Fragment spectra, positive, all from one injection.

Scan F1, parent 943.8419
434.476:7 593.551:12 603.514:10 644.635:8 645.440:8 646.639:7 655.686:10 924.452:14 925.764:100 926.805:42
Tentative composition C59H111N2O6+. This ion alone may not settle the call. Retention time: 1688 s.

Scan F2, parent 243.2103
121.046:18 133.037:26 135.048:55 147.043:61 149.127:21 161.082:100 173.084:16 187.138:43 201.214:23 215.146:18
Ion formula C18H27+; adduct and structure open. This scan alone may not settle the call. Some main peaks are unassigned, so the spectrum may be mixed. Retention time: 1743 s.

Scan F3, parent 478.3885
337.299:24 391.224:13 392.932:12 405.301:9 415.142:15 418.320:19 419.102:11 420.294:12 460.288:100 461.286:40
Tentative composition C29H52NO4+. Some main peaks are unassigned, so the spectrum may be mixed. Retention time: 1731 s.

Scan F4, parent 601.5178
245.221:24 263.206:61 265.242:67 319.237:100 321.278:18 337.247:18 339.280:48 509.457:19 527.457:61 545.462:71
Tentative composition C39H69O4+. Some main peaks are unassigned, so the spectrum may be mixed. Retention time: 1661 s.

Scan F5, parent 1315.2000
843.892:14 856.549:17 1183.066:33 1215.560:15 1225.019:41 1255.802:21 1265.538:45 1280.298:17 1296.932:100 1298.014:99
Ion formula C90H156NO4+; adduct and structure open. This ion alone may not settle the call. Some main peaks are unassigned, so the spectrum may be mixed. Retention time: 1710 s.

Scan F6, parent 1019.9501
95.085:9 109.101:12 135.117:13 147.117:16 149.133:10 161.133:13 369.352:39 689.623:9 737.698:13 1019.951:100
Ion C72H123O2+, likely [M+H]+ of C72H122O2; structure open. This scan alone may not settle the call. Retention time: 1739 s.
Assigned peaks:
- 95.085 C7H11+
- 109.101 C8H13+
- 135.117 C10H15+
- 147.117 C11H15+
- 149.133 C11H17+
- 161.133 C12H17+
- 369.352 C27H45+
- 689.623 C48H81O2+
- 737.698 C54H89+
- 1019.951 C72H123O2+ precursor
Chance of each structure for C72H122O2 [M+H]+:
- CC(C)CCCC(C)C1CCC2C3CC=C4CC(CCCCCCCCC=CCCCCCCCC(=O)OC5CCC6(C)C(=CCC7C6CCC6(C)C(C(C)CCCC(C)C)CCC76)C5)CCC4(C)C3CCC12C 0.25
- something else 0.75

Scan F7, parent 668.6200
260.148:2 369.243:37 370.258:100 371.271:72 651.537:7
Tentative composition C41H82NO5+. This scan alone may not settle the call. Some main peaks are unassigned, so the spectrum may be mixed. Retention time: 1700 s.

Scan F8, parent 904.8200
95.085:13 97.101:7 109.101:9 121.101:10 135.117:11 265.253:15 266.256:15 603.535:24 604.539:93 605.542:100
Tentative composition C57H108NO6+. What was isolated is the M+2 isotope of that ion. Retention time: 1684 s.

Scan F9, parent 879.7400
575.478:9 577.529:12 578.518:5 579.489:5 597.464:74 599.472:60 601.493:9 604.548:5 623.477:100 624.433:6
Tentative composition C55H100NaO6+. This scan alone may not settle the call. Some main peaks are unassigned, so the spectrum may be mixed. Retention time: 1664 s.

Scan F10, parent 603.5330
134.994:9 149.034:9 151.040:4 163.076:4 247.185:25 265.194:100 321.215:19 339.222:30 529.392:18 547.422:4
Tentative composition C39H71O4+. This scan alone may not settle the call. Retention time: 1686 s.
Assigned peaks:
- 163.076 C10H11O2+
- 265.194 C20H25+

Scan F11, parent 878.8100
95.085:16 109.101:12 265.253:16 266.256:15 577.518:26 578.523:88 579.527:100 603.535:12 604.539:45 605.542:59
Tentative composition C55H106NO6+. What was isolated is the M+2 isotope of that ion. Retention time: 1692 s.

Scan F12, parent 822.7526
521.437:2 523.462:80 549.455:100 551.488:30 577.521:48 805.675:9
Tentative composition C51H100NO6+. This scan alone may not settle the call. Retention time: 1665 s.

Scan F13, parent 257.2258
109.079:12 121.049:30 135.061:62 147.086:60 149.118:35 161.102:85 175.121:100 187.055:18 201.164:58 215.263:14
Ion formula C19H29+; adduct and structure open. This scan alone may not settle the call. Some main peaks are unassigned, so the spectrum may be mixed. Retention time: 1706 s.

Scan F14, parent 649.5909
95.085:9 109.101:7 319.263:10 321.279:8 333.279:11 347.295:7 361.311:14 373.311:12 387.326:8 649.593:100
Tentative composition C45H77O2+. Retention time: 1703 s.
Assigned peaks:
- 95.085 C7H11+
- 109.101 C8H13+
- 319.263 C21H35O2+
- 321.279 C21H37O2+
- 333.279 C22H37O2+
- 347.295 C23H39O2+
- 361.311 C24H41O2+
- 373.311 C25H41O2+
- 387.326 C26H43O2+
- 649.593 C45H77O2+ precursor

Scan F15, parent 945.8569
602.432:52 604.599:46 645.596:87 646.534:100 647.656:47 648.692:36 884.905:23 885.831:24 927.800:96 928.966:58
Tentative composition C59H113N2O6+. This ion alone may not settle the call. Retention time: 1715 s.

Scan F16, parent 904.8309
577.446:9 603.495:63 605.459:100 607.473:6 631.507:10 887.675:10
Ion formula C57H110NO6+; adduct and structure open. This scan alone may not settle the call. Some main peaks are unassigned, so the spectrum may be mixed. Retention time: 1720 s.

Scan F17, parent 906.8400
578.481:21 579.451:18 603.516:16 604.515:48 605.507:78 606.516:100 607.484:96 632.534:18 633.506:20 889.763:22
Ion formula C57H110NO6+; adduct and structure open. What was isolated is the M+2 isotope of that ion. Retention time: 1714 s.

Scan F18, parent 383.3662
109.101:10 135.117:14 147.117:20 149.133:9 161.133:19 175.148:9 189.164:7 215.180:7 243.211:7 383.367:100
Ion formula C28H47+; adduct and structure open. Retention time: 1718 s.
Assigned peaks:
- 109.101 C8H13+
- 135.117 C10H15+
- 147.117 C11H15+
- 149.133 C11H17+
- 161.133 C12H17+
- 175.148 C13H19+
- 189.164 C14H21+
- 215.180 C16H23+
- 243.211 C18H27+
- 383.367 C28H47+ precursor
Chance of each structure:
- Campesterol, CC(C)C(C)CCC(C)C1CCC2C3CC=C4CC(O)CCC4(C)C3CCC12C as [M+H-H2O]+ 0.30
- 6alpha-hydroxycampestanol, CC(C)C(C)CCC(C)C1CCC2C3CC(O)C4CC(O)CCC4(C)C3CCC12C as [M+H-2H2O]+ 0.04
- something else 0.66

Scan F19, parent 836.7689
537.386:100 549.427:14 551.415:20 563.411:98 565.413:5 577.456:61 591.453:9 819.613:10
Tentative composition C52H102NO6+. Some main peaks are unassigned, so the spectrum may be mixed. Retention time: 1672 s.

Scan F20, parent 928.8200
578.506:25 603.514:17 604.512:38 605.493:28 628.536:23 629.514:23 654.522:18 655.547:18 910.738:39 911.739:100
Tentative composition C59H108NO6+. What was isolated is the M+2 isotope of that ion. Retention time: 1674 s.

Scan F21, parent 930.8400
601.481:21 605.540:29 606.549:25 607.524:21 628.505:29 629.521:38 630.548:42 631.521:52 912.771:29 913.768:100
Ion formula C59H110NO6+; adduct and structure open. What was isolated is the M+2 isotope of that ion. Retention time: 1697 s.

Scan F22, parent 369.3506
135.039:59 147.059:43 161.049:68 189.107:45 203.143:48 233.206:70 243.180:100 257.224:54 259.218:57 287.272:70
Tentative composition C27H45+. This scan alone may not settle the call. Some main peaks are unassigned, so the spectrum may be mixed. Retention time: 1707 s.

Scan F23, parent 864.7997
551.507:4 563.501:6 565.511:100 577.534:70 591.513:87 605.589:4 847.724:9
Ion formula C54H106NO6+; adduct and structure open. This scan alone may not settle the call. Some main peaks are unassigned, so the spectrum may be mixed. Retention time: 1696 s.

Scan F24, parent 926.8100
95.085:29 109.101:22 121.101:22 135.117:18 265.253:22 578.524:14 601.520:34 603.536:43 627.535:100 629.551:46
Tentative composition C59H108NO6+. Retention time: 1664 s.
Assigned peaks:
- 95.085 C7H11+
- 109.101 C8H13+
- 121.101 C9H13+
- 135.117 C10H15+
- 265.253 C18H33O+
- 601.520 C39H69O4+
- 603.536 C39H71O4+
- 627.535 C41H71O4+
- 629.551 C41H73O4+

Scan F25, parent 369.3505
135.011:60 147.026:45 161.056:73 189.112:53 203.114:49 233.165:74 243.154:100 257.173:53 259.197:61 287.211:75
Ion formula C27H45+; adduct and structure open. This scan alone may not settle the call. Some main peaks are unassigned, so the spectrum may be mixed. Retention time: 1667 s.

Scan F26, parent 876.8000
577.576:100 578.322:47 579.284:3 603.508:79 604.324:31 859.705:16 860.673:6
Tentative composition C55H106NO6+. Some main peaks are unassigned, so the spectrum may be mixed. Retention time: 1681 s.

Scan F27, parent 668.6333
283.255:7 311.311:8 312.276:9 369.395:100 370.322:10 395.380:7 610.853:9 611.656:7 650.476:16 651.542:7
Tentative composition C45H82NO2+. Retention time: 1752 s.

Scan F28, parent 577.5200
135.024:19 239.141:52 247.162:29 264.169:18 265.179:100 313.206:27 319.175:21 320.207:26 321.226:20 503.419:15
Ion formula C37H69O4+; adduct and structure open. This scan alone may not settle the call. Retention time: 1662 s.

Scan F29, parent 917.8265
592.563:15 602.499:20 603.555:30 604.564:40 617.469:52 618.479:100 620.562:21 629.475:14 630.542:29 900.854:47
Tentative composition C57H109N2O6+. This ion alone may not settle the call. Some main peaks are unassigned, so the spectrum may be mixed. Retention time: 1695 s.

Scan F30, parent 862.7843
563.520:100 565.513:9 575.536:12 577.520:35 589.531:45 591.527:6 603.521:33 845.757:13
Ion formula C54H104NO6+; adduct and structure open. Retention time: 1670 s.

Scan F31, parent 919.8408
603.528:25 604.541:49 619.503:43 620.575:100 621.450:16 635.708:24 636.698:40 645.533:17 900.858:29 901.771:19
Ion formula C57H111N2O6+; adduct and structure open. This ion alone may not settle the call. Retention time: 1718 s.

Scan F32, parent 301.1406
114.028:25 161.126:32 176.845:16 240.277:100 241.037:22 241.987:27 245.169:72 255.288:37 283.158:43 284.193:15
Tentative composition C16H22NaO4+. This scan alone may not settle the call. Some main peaks are unassigned, so the spectrum may be mixed. Retention time: 1727 s.

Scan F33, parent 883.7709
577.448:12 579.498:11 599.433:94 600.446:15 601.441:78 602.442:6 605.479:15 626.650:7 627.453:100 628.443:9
Tentative composition C55H104NaO6+. This scan alone may not settle the call. Retention time: 1721 s.

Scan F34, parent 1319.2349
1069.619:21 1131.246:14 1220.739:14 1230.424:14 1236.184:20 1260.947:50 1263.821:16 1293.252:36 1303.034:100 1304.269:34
Ion formula C90H160NO4+; adduct and structure open. This ion alone may not settle the call. Some main peaks are unassigned, so the spectrum may be mixed. Retention time: 1751 s.

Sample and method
Source: Homo sapiens
Mass spectrometer: LTQ Velos ETD
Preparation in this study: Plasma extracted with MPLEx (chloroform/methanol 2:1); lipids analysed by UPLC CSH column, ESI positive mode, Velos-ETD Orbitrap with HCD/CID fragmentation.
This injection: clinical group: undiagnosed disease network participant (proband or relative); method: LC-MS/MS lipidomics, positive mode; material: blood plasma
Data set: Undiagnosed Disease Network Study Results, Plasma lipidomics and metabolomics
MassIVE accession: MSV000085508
